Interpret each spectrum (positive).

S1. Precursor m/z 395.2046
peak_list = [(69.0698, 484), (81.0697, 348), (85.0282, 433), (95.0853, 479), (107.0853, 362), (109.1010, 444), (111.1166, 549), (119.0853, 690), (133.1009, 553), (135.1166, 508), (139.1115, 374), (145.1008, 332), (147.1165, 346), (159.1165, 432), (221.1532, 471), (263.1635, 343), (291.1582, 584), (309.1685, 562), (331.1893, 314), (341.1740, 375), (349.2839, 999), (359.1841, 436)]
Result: Tentative composition C21H31O7+. This scan alone may not settle the call. Estimated probability 0.60. Elutes at 5.0 min.
Assigned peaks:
- 69.0698 C5H9+
- 81.0697 C6H9+
- 85.0282 C4H5O2+
- 95.0853 C7H11+
- 107.0853 C8H11+
- 109.1010 C8H13+
- 111.1166 C8H15+
- 119.0853 C9H11+
- 135.1166 C10H15+
- 139.1115 C9H15O+
- 145.1008 C11H13+
- 147.1165 C11H15+
- 159.1165 C12H15+
- 221.1532 C14H21O2+
- 263.1635 C16H23O3+
- 291.1582 C17H23O4+
- 309.1685 C17H25O5+ loss of C4H6O2
- 331.1893 C20H27O4+ loss of CH2O2 + H2O
- 341.1740 C21H25O4+ loss of 3 H2O
- 359.1841 C21H27O5+ loss of 2 H2O
Structure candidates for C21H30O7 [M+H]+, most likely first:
- Emerone C, Cc1oc(=O)c2c(c1C)OC1(C)C(C2)C(C)C(C)(O)OC1C(O)C(=O)C(C)C, p=0.21
- other, p=0.79

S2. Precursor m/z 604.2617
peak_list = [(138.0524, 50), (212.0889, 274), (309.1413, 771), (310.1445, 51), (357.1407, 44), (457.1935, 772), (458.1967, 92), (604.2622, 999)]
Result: Likely formula C31H39N3O8 ([M+Na]+, ion C31H39N3NaO8+). Estimated probability 0.78. Elutes at 5.3 min.
Assigned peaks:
- 138.0524 C5H9NNaO2+
- 212.0889 C8H15NNaO4+
- 309.1413 C13H22N2NaO5+
- 357.1407 C17H22N2NaO5+
- 457.1935 C22H30N2NaO7+
- 604.2622 C31H39N3NaO8+ (precursor)

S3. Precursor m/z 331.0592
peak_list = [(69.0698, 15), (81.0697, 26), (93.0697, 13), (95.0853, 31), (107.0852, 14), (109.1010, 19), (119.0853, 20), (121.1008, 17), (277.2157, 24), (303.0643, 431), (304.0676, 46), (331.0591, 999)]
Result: Tentative composition C20H11O5+. Estimated probability 0.78. Elutes at 5.1 min.
Assigned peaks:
- 303.0643 C19H11O4+ loss of CO
- 331.0591 C20H11O5+ (precursor)
Structure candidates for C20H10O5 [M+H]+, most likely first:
- O=C1C(O)=c2c(c3ccc(=O)c4c(O)ccc2c4-3)-c2cccc(O)c21, p=0.24
- other, p=0.76

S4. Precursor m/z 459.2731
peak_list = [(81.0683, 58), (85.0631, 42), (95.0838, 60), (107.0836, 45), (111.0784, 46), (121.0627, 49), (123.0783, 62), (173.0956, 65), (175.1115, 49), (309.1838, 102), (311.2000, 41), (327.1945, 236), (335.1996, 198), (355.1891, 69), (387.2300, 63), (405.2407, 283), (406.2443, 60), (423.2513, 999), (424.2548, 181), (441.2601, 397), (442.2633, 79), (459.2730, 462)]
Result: Ion formula C27H39O6+; adduct and structure open. This scan alone may not settle the call. Estimated probability 0.98. Elutes at 5.1 min.
Assigned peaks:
- 173.0956 C12H13O+
- 175.1115 C12H15O+
- 309.1838 C21H25O2+
- 311.2000 C21H27O2+
- 327.1945 C21H27O3+
- 355.1891 C22H27O4+
- 387.2300 C27H31O2+ loss of H8O4
- 405.2407 C27H33O3+ loss of 3 H2O
- 423.2513 C27H35O4+ loss of 2 H2O
- 459.2730 C27H39O6+ (precursor)

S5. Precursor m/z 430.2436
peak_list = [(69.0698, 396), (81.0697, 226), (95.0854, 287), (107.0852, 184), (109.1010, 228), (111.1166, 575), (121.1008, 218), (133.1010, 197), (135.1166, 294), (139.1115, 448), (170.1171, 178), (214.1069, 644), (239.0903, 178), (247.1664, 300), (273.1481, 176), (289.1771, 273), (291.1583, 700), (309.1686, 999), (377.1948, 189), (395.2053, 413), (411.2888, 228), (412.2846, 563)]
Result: Tentative composition C21H36NO8+. This ion alone may not settle the call. Estimated probability 0.58. Elutes at 5.0 min.
Assigned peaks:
- 69.0698 C5H9+
- 81.0697 C6H9+
- 95.0854 C7H11+
- 107.0852 C8H11+
- 109.1010 C8H13+
- 111.1166 C8H15+
- 135.1166 C10H15+
- 139.1115 C9H15O+
- 170.1171 C9H16NO2+
- 214.1069 C10H16NO4+
- 239.0903 C12H15O5+
- 309.1686 C17H25O5+
- 377.1948 C21H29O6+ loss of 2 H2O + NH3
- 395.2053 C21H31O7+ loss of H2O + NH3

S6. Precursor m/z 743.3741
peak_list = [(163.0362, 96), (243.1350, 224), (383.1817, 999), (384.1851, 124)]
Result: Tentative composition C42H56NaO10+. Estimated probability 0.87. Elutes at 5.3 min.
Assigned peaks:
- 163.0362 C7H8NaO3+
- 243.1350 C14H20NaO2+
- 383.1817 C21H28NaO5+

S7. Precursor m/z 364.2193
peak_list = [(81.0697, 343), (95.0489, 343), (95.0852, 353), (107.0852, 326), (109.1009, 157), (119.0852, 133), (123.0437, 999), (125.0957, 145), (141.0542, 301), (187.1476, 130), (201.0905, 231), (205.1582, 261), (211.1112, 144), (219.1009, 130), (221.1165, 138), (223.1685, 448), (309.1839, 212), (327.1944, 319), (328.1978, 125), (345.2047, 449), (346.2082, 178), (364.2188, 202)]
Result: Tentative composition C21H31O5+. What was isolated is the M+1 isotope of that ion. Estimated probability 0.75. Elutes at 5.4 min.

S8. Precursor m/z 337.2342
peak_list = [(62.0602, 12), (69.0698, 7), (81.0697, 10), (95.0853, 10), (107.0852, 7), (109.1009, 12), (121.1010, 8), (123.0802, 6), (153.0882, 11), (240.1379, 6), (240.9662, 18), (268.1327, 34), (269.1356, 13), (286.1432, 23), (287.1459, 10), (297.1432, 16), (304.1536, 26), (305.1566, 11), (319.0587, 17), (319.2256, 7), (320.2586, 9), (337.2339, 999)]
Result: Ion formula C18H34NaO4+; adduct and structure open. This ion alone may not settle the call. Elutes at 5.3 min.

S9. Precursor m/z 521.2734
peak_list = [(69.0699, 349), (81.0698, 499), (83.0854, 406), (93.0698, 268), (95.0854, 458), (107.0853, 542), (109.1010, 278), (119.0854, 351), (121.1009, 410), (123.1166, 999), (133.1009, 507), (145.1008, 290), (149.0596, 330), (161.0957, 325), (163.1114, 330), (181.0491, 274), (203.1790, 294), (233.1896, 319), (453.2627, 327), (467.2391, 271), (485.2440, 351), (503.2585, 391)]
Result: Tentative composition C28H41O9+. Estimated probability 0.81. Elutes at 5.2 min.
Assigned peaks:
- 69.0699 C5H9+
- 81.0698 C6H9+
- 83.0854 C6H11+
- 93.0698 C7H9+
- 95.0854 C7H11+
- 107.0853 C8H11+
- 109.1010 C8H13+
- 119.0854 C9H11+
- 145.1008 C11H13+
- 149.0596 C9H9O2+
- 161.0957 C11H13O+
- 163.1114 C11H15O+
- 181.0491 C9H9O4+
- 203.1790 C15H23+
- 233.1896 C16H25O+

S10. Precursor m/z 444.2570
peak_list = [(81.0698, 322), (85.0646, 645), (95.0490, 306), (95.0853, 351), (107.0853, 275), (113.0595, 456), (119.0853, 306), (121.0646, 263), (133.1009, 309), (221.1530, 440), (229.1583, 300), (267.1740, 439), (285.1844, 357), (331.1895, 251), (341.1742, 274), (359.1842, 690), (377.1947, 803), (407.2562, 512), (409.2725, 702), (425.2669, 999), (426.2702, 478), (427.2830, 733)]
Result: Likely formula C22H34O8 ([M+NH4]+, ion C22H38NO8+). Estimated probability 0.81. Elutes at 5.0 min.
Assigned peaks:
- 81.0698 C6H9+
- 85.0646 C5H9O+
- 95.0490 C6H7O+
- 95.0853 C7H11+
- 107.0853 C8H11+
- 113.0595 C6H9O2+
- 119.0853 C9H11+
- 121.0646 C8H9O+
- 221.1530 C14H21O2+
- 229.1583 C16H21O+
- 267.1740 C19H23O+
- 285.1844 C19H25O2+
- 331.1895 C20H27O4+
- 341.1742 C21H25O4+
- 359.1842 C21H27O5+ loss of CH11NO3
- 377.1947 C21H29O6+ loss of CH9NO2

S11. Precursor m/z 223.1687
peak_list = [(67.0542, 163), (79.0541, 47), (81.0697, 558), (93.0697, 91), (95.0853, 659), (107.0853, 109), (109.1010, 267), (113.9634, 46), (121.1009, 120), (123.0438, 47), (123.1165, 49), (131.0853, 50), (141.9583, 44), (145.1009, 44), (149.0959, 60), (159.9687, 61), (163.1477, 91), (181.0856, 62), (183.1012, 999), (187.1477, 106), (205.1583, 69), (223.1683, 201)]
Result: Ion formula C14H23O2+; adduct and structure open. Estimated probability 1.00. Elutes at 5.0 min.
Assigned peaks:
- 67.0542 C5H7+
- 79.0541 C6H7+
- 81.0697 C6H9+
- 93.0697 C7H9+
- 95.0853 C7H11+
- 107.0853 C8H11+
- 109.1010 C8H13+
- 123.0438 C7H7O2+
- 145.1009 C11H13+ loss of C3H10O2
- 149.0959 C10H13O+ loss of C4H10O
- 163.1477 C12H19+ loss of C2H4O2
- 187.1477 C14H19+ loss of 2 H2O
- 205.1583 C14H21O+ loss of H2O
- 223.1683 C14H23O2+ (precursor)

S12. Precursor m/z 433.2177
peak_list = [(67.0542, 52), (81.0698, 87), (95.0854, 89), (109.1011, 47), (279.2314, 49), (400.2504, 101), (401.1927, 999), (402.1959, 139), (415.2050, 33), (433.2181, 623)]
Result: Tentative composition C22H34NaO7+. Estimated probability 0.63. Elutes at 5.3 min.
Assigned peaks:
- 67.0542 C5H7+
- 81.0698 C6H9+
- 95.0854 C7H11+
- 109.1011 C8H13+
- 279.2314 C18H31O2+
- 401.1927 C21H30NaO6+ loss of CH4O
- 433.2181 C22H34NaO7+ (precursor)

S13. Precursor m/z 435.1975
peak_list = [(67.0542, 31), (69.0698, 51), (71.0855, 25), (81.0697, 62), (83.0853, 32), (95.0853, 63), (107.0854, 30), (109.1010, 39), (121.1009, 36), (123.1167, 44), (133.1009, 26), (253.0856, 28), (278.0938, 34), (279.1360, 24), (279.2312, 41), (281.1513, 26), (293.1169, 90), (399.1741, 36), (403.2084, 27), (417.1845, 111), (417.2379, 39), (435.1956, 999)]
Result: Tentative composition C21H32NaO8+. Estimated probability 0.68. Elutes at 5.0 min.
Assigned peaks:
- 67.0542 C5H7+
- 69.0698 C5H9+
- 71.0855 C5H11+
- 81.0697 C6H9+
- 83.0853 C6H11+
- 95.0853 C7H11+
- 107.0854 C8H11+
- 109.1010 C8H13+
- 279.2312 C18H31O2+
- 281.1513 C17H22NaO2+
- 293.1169 C19H17O3+
- 435.1956 C21H32NaO8+ (precursor)

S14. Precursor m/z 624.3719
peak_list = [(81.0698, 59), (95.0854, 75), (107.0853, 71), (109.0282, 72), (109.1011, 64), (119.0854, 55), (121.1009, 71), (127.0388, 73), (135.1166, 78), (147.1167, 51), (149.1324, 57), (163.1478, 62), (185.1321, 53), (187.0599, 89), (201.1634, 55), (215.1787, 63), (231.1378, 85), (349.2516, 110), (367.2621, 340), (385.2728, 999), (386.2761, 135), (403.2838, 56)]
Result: By mass alone: 163.1478 C12H19+, 149.1324 C11H17+, 147.1167 C11H15+, 135.1166 C10H15+, 127.0388 C6H7O3+, 119.0854 C9H11+, 109.1011 C8H13+, 109.0282 C6H5O2+, 107.0853 C8H11+, 95.0854 C7H11+, 81.0698 C6H9+. Elutes at 5.3 min.

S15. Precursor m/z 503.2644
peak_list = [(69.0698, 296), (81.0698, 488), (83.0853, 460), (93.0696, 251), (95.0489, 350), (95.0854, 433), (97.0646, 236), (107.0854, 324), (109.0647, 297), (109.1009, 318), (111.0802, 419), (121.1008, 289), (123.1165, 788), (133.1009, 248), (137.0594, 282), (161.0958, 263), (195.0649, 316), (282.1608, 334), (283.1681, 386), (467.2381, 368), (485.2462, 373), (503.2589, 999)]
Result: By mass alone: 137.0594 C8H9O2+, 111.0802 C7H11O+, 109.1009 C8H13+, 109.0647 C7H9O+, 107.0854 C8H11+, 97.0646 C6H9O+, 95.0854 C7H11+, 95.0489 C6H7O+, 93.0696 C7H9+, 83.0853 C6H11+, 81.0698 C6H9+, 69.0698 C5H9+. Tentative formulas, best first: C28H39O8+ (score 0.16, explains 90%); C29H35N4O4+ (score 0.12, explains 90%). Elutes at 5.3 min.

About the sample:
Species: Alternaria
Acquired on: Q Exactive
Study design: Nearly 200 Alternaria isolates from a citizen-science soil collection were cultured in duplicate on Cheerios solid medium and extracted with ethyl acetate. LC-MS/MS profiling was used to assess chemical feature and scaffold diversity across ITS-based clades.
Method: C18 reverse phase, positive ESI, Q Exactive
Time: 3 weeks
Extract: ethyl acetate
Material: fungal culture extract
Dataset: Chemical and Genetic Fungal Diversity
